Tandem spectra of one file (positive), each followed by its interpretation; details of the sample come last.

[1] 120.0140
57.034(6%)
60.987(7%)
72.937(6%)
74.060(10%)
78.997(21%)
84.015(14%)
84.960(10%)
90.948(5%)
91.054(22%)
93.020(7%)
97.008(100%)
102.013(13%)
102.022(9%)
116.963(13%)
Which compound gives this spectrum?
Unknown. tR 14.6 min.

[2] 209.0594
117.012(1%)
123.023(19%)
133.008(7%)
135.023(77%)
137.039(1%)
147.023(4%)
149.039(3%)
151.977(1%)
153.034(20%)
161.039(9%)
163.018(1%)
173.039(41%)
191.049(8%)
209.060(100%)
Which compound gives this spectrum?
Neutral losses: H2O to 191.049, 2 H2O to 173.039. Candidate ion formulas, none certain: C14H9O2+ (score 0.83, explains 84%). tR 14.6 min.

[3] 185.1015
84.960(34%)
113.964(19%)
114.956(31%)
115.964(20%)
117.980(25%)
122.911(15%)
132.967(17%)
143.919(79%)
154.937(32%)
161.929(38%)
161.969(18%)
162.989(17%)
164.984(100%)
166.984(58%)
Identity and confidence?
Ion formula probably C6H17O6+. The call may need more than this one scan. Some main peaks are unassigned, so the spectrum may be mixed. tR 14.6 min.

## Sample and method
Sample origin: Panthera leo
Mass spectrometer: Q Exactive
Extract: 50% methanol
Method: LC-MS/MS, Q Exactive, DDA
Material: feces
Title: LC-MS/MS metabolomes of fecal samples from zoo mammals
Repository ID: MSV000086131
